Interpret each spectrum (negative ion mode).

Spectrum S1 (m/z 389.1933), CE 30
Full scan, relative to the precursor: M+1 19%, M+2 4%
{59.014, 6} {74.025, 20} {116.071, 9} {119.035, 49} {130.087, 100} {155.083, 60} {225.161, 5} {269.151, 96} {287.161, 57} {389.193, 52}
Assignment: Ion formula probably C17H29N2O8-. (p = 0.51). Elutes at 363 s.
Peaks:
  59.014 C2H3O2-
  74.025 C2H4NO2-
  116.071 C5H10NO2-
  119.035 C4H7O4-
  130.087 C6H12NO2-
  155.083 C7H11N2O2-
  225.161 C12H21N2O2-
  269.151 C13H21N2O4-
  287.161 C13H23N2O5-
  389.193 C17H29N2O8- (precursor)

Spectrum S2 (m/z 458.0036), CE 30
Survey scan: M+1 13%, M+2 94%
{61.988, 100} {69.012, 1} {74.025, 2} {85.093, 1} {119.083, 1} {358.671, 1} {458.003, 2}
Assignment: Ranked ion formulas (unconfirmed): C16H12NO13S- 0.14. Elutes at 365 s.

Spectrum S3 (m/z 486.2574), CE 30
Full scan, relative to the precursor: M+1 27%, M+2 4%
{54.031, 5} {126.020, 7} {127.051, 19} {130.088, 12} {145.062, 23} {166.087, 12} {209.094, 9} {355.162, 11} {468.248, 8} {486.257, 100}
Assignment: Ion formula probably C21H36N5O8-. (p = 0.61). Elutes at 367 s.
Peaks:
  126.020 C5H4NO3-
  127.051 C5H7N2O2-
  130.088 C6H12NO2-
  145.062 C5H9N2O3-
  166.087 C9H12NO2-
  209.094 C10H13N2O3-
  355.162 C15H23N4O6-
  486.257 C21H36N5O8- (precursor)

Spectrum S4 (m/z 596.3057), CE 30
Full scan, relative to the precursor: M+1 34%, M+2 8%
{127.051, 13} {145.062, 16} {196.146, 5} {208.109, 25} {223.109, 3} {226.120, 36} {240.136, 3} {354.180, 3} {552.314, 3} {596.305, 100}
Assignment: Ion formula probably C26H42N7O9-. (p = 0.57). Elutes at 371 s.
Peaks:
  127.051 C5H7N2O2-
  145.062 C5H9N2O3-
  196.146 C10H18N3O-
  208.109 C10H14N3O2-
  223.109 C11H15N2O3-
  226.120 C10H16N3O3-
  240.136 C11H18N3O3-
  552.314 C25H42N7O7-
  596.305 C26H42N7O9- (precursor)

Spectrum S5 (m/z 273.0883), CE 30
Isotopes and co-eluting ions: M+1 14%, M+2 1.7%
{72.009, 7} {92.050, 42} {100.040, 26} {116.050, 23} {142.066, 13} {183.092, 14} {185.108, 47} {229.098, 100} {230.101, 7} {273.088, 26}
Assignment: [M-H]- of C14H14N2O4; a weak lead is CC1(C(=O)O)NC(C(=O)O)Cc2c1[nH]c1ccccc21 or something close to it. Class: Harmala alkaloids. (p = 0.51). Elutes at 373 s.
Peaks:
  72.009 C2H2NO2-
  92.050 C6H6N-
  100.040 C4H6NO2-
  116.050 C8H6N-
  142.066 C10H8N-
  183.092 C12H11N2-
  185.108 C12H13N2-
  229.098 C13H13N2O2-
  273.088 C14H13N2O4- (precursor)
Structure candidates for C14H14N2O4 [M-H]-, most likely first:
  CC1(C(=O)O)NC(C(=O)O)Cc2c1[nH]c1ccccc21, p=39%
  other, p=61%

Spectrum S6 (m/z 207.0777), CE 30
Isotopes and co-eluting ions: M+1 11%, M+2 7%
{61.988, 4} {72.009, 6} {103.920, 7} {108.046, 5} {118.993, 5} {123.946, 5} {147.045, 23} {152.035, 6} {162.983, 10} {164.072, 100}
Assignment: Tentatively N-carbamoylphenylalanine, NC(=O)NC(Cc1ccccc1)C(=O)O (C10H12N2O3, [M-H]-). Class: Carboxylic acids and derivatives. (p = 0.67). Elutes at 386 s.
Peaks:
  72.009 C2H2NO2-
  108.046 C6H6NO-
  147.045 C9H7O2-
  152.035 C7H6NO3-
  164.072 C9H10NO2-
Structure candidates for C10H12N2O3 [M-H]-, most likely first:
  N-carbamoylphenylalanine, NC(=O)NC(Cc1ccccc1)C(=O)O, p=67%
  other, p=33%

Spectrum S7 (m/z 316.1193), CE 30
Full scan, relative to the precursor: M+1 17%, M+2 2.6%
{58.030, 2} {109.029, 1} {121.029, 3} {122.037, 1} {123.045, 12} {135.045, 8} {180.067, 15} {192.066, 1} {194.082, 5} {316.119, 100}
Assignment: Ion formula probably C17H18NO5-. (p = 0.86). Elutes at 395 s.
Peaks:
  58.030 C2H4NO-
  109.029 C6H5O2-
  121.029 C7H5O2-
  123.045 C7H7O2-
  135.045 C8H7O2-
  180.067 C9H10NO3-
  192.066 C10H10NO3-
  194.082 C10H12NO3-
  316.119 C17H18NO5- (precursor)

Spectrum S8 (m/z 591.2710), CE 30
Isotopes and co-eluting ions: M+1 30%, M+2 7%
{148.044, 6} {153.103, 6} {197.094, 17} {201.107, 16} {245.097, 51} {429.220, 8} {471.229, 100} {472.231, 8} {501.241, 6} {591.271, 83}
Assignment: Ranked ion formulas (unconfirmed): C25H43N4O10S- 0.71. If right, neutral C25H44N4O10S, [M-H]-. Assuming C25H43N4O10S-: main product ions: 471.229 C21H35N4O6S-, 201.107 C9H17N2OS-, 197.094 C9H13N2O3-, 153.103 C8H13N2O-, 148.044 C5H10NO2S-. Elutes at 400 s.

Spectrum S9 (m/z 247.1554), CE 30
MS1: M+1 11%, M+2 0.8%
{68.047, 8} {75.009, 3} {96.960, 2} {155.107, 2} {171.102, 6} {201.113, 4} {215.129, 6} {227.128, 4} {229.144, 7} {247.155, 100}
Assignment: Ion formula probably C12H23O5-. (p = 0.86). Elutes at 403 s.
Peaks:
  75.009 C2H3O3-
  155.107 C9H15O2-
  171.102 C9H15O3-
  201.113 C10H17O4-
  215.129 C11H19O4-
  229.144 C12H21O4-
  247.155 C12H23O5- (precursor)
Structure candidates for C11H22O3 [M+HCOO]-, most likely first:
  ethyl 8-hydroxynonanoate, CCOC(=O)CCCCCCC(C)O, p=11%
  other, p=89%

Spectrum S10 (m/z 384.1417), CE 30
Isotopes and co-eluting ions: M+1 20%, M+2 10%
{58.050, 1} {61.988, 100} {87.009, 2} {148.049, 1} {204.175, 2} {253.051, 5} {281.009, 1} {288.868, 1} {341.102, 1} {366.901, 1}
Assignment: Ion formula probably C16H22N3O8-. A better scan would help confirm this. (p = 0.77). Elutes at 413 s.
Peaks:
  253.051 C15H9O4-

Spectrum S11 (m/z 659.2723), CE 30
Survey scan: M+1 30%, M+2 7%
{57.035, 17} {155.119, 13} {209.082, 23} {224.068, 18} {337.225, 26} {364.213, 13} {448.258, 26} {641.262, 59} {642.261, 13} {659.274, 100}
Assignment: Neutral losses: H2O to 641.262. Ranked ion formulas (unconfirmed): C35H39N4O9- 0.31. Elutes at 413 s.

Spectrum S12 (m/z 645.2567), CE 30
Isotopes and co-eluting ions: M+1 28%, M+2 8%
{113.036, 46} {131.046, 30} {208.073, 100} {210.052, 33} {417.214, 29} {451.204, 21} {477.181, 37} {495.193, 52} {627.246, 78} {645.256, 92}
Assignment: Neutral losses: H2O to 627.246. Ranked ion formulas (unconfirmed): C31H38FN4O10- 0.68; C34H37N4O9- 0.30. If right, neutral C31H39FN4O10, [M-H]-. Assuming C31H38FN4O10-: fragments: 627.246 C31H36FN4O9-, 131.046 C4H7N2O3-, 113.036 C4H5N2O2-. Elutes at 414 s.

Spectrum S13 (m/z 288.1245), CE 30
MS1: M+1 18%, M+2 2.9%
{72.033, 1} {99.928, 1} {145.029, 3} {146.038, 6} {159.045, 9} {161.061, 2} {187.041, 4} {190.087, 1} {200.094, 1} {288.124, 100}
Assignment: Tentatively O=C(C=CC=Cc1ccc(O)c(O)c1)N1CCC(O)CC1 (C16H19NO4, [M-H]-). (p = 0.53). Elutes at 416 s.
Peaks:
  145.029 C9H5O2-
  146.038 C9H6O2-•
  159.045 C10H7O2-
  161.061 C10H9O2-
  187.041 C11H7O3-
  190.087 C11H12NO2-
  200.094 C9H14NO4-
  288.124 C16H18NO4- (precursor)
Structure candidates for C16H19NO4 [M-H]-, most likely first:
  O=C(C=CC=Cc1ccc(O)c(O)c1)N1CCC(O)CC1, p=53%
  other, p=47%

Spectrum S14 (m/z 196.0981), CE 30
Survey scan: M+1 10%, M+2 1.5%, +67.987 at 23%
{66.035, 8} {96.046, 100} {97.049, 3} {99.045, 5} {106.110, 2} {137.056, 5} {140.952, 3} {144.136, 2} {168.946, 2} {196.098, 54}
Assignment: C10H14NO3-; most likely C10H15NO3 as [M-H]-. No structure assigned. (p = 0.86). Elutes at 416 s.
Peaks:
  66.035 C4H4N-
  96.046 C5H6NO-
  99.045 C5H7O2-
  196.098 C10H14NO3- (precursor)

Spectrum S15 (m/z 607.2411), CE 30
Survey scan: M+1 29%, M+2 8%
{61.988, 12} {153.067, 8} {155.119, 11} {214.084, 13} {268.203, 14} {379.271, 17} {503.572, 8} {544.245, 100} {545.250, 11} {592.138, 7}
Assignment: Not annotated. Elutes at 417 s.

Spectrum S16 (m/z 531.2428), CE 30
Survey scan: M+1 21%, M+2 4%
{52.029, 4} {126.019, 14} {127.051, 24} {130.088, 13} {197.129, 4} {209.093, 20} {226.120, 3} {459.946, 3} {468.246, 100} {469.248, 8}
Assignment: Unknown. Elutes at 435 s.

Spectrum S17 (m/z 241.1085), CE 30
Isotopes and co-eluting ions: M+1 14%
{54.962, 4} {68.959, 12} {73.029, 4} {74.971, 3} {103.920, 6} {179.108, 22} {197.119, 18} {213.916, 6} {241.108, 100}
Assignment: Ion formula probably C12H17O5-. (p = 0.86). Elutes at 453 s.
Peaks:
  73.029 C3H5O2-
  179.108 C11H15O2-
  197.119 C11H17O3-
  241.108 C12H17O5- (precursor)
Structure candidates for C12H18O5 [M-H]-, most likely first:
  CCCCC1(O)OC(=O)C2=C1CCC(O)C2O, p=20%
  2-(7-oxabicyclo[4.1.0]heptan-3-yl)hexanedioic acid, O=C(O)CCCC(C(=O)O)C1CCC2OC2C1, p=7%
  2-(5-oxo-2-propan-2-ylcyclohexyl)propanedioic acid, CC(C)C1CCC(=O)CC1C(C(=O)O)C(=O)O, p=5%
  other, p=68%

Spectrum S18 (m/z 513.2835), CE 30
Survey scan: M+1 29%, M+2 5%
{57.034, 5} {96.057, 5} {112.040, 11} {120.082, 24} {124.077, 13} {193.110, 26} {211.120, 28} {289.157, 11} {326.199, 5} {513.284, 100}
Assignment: Not annotated. Elutes at 456 s.

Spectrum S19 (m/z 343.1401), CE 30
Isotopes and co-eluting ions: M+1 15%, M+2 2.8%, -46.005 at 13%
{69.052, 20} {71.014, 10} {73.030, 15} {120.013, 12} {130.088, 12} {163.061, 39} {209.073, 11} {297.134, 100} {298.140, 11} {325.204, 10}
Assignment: Ion formula C16H23O8-; adduct and structure open. A better scan would help confirm this. (p = 0.97). Elutes at 472 s.
Peaks:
  71.014 C3H3O2-
  73.030 C3H5O2-
  163.061 C6H11O5-
  297.134 C15H21O6-

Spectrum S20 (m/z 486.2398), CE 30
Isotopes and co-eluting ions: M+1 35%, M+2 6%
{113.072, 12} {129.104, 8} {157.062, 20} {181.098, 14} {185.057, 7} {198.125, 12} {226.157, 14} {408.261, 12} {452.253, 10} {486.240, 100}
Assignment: Ion formula probably C21H36N5O6S-. (p = 0.58). Elutes at 492 s.
Peaks:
  113.072 C5H9N2O-
  129.104 C6H13N2O-
  157.062 C6H9N2O3-
  181.098 C9H13N2O2-
  185.057 C7H9N2O4-
  198.125 C9H16N3O2-
  226.157 C11H20N3O2-
  408.261 C20H34N5O4-
  452.253 C21H34N5O6-
  486.240 C21H36N5O6S- (precursor)

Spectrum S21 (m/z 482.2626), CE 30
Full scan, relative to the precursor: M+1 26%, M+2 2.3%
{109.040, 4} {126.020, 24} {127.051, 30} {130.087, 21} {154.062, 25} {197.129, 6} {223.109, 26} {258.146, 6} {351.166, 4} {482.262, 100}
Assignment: Ion formula probably C22H36N5O7-. (p = 0.61). Elutes at 493 s.
Peaks:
  109.040 C5H5N2O-
  126.020 C5H4NO3-
  127.051 C5H7N2O2-
  130.087 C6H12NO2-
  154.062 C6H8N3O2-
  197.129 C10H17N2O2-
  223.109 C11H15N2O3-
  258.146 C11H20N3O4-
  351.166 C16H23N4O5-
  482.262 C22H36N5O7- (precursor)

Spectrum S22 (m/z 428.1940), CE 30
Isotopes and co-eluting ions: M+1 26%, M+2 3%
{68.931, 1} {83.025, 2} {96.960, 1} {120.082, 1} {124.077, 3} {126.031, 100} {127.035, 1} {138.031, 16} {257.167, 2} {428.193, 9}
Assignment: Ion formula probably C21H26N5O5-. (p = 0.68). Elutes at 496 s.
Peaks:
  126.031 C4H4N3O2-
  138.031 C5H4N3O2-
  428.193 C21H26N5O5- (precursor)

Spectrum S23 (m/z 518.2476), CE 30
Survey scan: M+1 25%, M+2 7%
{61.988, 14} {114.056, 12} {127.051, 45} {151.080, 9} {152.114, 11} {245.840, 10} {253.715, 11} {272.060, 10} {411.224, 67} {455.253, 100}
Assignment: Ranked ion formulas (unconfirmed): C30H36N3O3S- 0.13. Elutes at 497 s.

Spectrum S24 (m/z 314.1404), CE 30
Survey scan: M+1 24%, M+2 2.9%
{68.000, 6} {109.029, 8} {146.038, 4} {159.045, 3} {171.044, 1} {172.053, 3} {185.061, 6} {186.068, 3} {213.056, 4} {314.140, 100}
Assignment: Ion formula probably C18H20NO4-. (p = 0.83). Elutes at 498 s.
Peaks:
  109.029 C6H5O2-
  146.038 C9H6O2-•
  159.045 C10H7O2-
  172.053 C11H8O2-•
  185.061 C12H9O2-
  186.068 C12H10O2-•
  213.056 C13H9O3-
  314.140 C18H20NO4- (precursor)
Structure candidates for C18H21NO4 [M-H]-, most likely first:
  O=c1oc2c(CNCC3CCCO3)c(O)ccc2c2c1CCC2, p=16%
  other, p=84%

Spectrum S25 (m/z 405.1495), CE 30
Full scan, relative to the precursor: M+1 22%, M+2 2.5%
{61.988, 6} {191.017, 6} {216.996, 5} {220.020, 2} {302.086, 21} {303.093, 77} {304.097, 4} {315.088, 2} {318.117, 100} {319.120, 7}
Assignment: Ranked ion formulas (unconfirmed): C20H25N2O5S- 0.78. If right, neutral C20H26N2O5S, [M-H]-. Assuming C20H25N2O5S-: main product ions: 318.117 C17H20NO3S-, 302.086 C16H16NO3S-, 191.017 C10H7O2S-. Elutes at 505 s.

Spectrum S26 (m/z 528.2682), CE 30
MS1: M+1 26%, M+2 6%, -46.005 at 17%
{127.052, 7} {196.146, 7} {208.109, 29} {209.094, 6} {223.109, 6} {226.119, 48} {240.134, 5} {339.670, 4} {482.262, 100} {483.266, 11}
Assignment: Neutral losses: CH2O2 to 482.262. Elutes at 506 s.

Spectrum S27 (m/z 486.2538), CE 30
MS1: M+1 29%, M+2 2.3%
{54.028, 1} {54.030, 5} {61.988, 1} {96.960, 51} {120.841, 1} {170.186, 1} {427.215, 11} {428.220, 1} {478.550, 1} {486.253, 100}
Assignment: Ion formula probably C24H40NO7S-. (p = 0.73). Elutes at 506 s.
Peaks:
  96.960 HO4S-
  427.215 C22H35O6S-
  486.253 C24H40NO7S- (precursor)

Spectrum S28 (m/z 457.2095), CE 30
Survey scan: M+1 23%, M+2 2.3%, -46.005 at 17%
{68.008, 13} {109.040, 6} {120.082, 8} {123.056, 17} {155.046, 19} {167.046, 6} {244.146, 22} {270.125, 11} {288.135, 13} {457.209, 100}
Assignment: Ranked ion formulas (unconfirmed): C23H29N4O6- 0.54. Assuming C23H29N4O6-: peaks explained: 288.135 C15H18N3O3-, 270.125 C15H16N3O2-, 244.146 C14H18N3O-, 167.046 C7H7N2O3-, 155.046 C6H7N2O3-, 123.056 C6H7N2O-, 120.082 C8H10N-, 109.040 C5H5N2O-. Elutes at 537 s.

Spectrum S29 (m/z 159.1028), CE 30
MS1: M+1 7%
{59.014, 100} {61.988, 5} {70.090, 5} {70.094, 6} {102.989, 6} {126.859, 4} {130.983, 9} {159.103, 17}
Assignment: C8H15O3-; most likely C8H16O3 as [M-H]-. No structure assigned. (p = 0.86). Elutes at 553 s.
Peaks:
  59.014 C2H3O2-
  159.103 C8H15O3- (precursor)
Structure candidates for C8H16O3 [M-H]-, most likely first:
  3-Hydroxyoctanoic acid, CCCCCC(O)CC(=O)O, p=29%
  3-hydroxy-isoheptanoic acid, CC(C)CCC(O)CC(=O)O, p=12%
  other, p=59%

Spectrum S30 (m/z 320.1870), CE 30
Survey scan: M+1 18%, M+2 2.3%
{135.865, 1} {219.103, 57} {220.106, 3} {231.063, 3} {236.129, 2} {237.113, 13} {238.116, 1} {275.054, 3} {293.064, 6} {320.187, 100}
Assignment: Ion formula probably C18H26NO4-. (p = 0.86). Elutes at 556 s.
Peaks:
  219.103 C13H15O3-
  236.129 C13H18NO3-
  237.113 C13H17O4-
  320.187 C18H26NO4- (precursor)
Structure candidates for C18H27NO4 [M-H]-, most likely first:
  Cc1c(C)c(O)c(C=CC(C)(O)C(=O)NCC(C)C)c(C)c1O, p=12%
  Cc1c(C)c(O)c(C=CC(C)(O)C(=O)NC(C)(C)C)c(C)c1O, p=5%
  other, p=83%

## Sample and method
Acquired on: Thermo Scientific Q Exactive Plus
